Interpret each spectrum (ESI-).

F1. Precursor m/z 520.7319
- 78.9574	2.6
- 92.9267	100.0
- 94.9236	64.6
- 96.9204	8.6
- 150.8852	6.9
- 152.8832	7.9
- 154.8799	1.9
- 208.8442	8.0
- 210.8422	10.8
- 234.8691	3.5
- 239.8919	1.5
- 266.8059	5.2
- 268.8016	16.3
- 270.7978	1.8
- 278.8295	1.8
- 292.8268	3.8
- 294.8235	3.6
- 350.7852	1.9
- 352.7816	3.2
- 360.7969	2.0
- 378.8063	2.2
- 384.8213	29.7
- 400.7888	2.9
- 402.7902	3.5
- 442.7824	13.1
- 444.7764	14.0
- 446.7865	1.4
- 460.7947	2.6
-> Likely inorganic or metal-containing ion. RT = 67 s Collision energy 30.

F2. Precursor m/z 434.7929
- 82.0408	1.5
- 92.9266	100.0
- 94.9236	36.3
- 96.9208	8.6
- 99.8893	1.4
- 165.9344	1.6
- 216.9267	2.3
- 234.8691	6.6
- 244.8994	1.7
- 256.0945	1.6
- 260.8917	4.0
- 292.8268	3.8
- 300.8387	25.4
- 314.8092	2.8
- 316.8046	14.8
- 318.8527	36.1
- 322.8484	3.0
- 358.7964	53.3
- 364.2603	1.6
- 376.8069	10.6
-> Likely inorganic or metal-containing ion. RT = 68 s Collision energy 30.

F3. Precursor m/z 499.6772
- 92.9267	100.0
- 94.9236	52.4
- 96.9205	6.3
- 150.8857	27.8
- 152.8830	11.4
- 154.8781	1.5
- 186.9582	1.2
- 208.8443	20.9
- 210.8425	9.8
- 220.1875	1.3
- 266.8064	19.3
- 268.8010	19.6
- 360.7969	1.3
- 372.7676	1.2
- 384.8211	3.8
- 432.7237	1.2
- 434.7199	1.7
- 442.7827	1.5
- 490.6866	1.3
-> Likely inorganic or metal-containing ion. RT = 69 s Collision energy 30.

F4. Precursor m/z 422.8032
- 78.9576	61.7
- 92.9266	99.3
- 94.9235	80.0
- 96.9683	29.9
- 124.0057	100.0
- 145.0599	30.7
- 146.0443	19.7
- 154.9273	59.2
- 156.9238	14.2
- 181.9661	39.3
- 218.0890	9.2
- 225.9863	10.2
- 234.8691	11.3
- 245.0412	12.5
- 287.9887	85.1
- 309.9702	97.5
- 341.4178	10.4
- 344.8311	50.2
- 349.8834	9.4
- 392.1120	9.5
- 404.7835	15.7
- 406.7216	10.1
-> Likely inorganic or metal-containing ion. RT = 75 s Collision energy 30.

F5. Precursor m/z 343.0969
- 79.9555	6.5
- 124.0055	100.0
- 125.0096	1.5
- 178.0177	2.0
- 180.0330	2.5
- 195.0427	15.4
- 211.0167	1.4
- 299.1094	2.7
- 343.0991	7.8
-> Ranked ion formulas (unconfirmed): C16H16N4O3P-, score 0.08. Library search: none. RT = 259 s Collision energy 30.

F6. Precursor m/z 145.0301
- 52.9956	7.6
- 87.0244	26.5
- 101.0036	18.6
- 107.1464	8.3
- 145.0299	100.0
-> Tentative composition C2H5N6S-. RT = 273 s Collision energy 30.

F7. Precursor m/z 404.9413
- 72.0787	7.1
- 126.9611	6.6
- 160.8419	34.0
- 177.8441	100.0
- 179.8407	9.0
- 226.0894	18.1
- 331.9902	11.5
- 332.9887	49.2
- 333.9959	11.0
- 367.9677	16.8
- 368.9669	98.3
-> Likely inorganic or metal-containing ion. RT = 274 s Collision energy 30.

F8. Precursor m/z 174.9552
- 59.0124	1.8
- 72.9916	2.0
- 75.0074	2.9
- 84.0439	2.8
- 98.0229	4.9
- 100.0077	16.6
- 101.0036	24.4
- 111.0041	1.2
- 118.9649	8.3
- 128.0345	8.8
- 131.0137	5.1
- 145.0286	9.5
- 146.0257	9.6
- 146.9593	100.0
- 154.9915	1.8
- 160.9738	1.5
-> Neutral losses: CO to 146.9593. Formula: undetermined. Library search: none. RT = 286 s Collision energy 30.

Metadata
Organism: Homo sapiens
Acquired on: Agilent 6545 QTOF
Preparation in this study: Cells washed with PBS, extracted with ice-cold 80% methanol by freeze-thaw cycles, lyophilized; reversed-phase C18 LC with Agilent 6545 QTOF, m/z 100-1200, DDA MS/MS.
Sample metadata: genotype: control (empty vector); material: breast cancer cells; strain: MDA-MB-231; extract: 80% methanol; chromatography: Reversed phase; Agilent InfityLab Poroshell 120 SB-C18 (100 x 2.1mm, 2.7um)
Study: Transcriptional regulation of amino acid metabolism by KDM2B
